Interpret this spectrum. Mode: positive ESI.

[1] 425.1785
Dominant [33-100%]: 70.0655 [C4H8N+],72.0811 [C4H10N+],84.0811 [C5H10N+],86.0967 [C5H12N+],110.0715 [C5H8N3+],120.0806 [C8H10N+],129.1024,156.0771 [C6H10N3O2+]
Intermediate [8-33%]: 74.0605 [C3H8NO+],84.0445 [C4H6NO+],102.0551 [C4H8NO2+],136.0759 [C8H10NO+],185.0921 [C8H13N2O3+],195.0879 [C8H11N4O2+],213.0987 [C8H13N4O3+],326.1680,328.1268 [C15H19N3NaO4+ (loss of C5H7NO)],425.1830 [C20H26N4NaO5+ precursor]
Minor [0-8%]: 60.0449 [C2H6NO+],71.0689,87.0553,87.0999,88.0396 [C3H6NO2+],104.0531,116.0707,141.1030 [C7H13N2O+],143.1177,169.1344 [C9H17N2O+],197.0896 [C7H14N2NaO3+],197.1291 [C10H17N2O2+],201.1245,213.1230 [C10H17N2O3+],227.1013 [C8H16N2NaO4+ (loss of C12H10N2O)],294.1436 [C12H21N3NaO4+ (loss of C8H5NO)],311.1326 [C11H20N4NaO5+ (loss of C9H6)],381.2128
Annotation: Best ion formula, uncertain: C20H26N4NaO5+. Another ion of the same compound would help confirm this. Estimated probability 0.52. Retention time: 125 s.

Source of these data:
Species: Mus musculus
Mass spectrometer: Q Exactive
Sample: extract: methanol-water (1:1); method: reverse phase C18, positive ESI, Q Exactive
Dataset: ABX 3D Mouse Plates 1-16
Tags: 3DMouse
Repository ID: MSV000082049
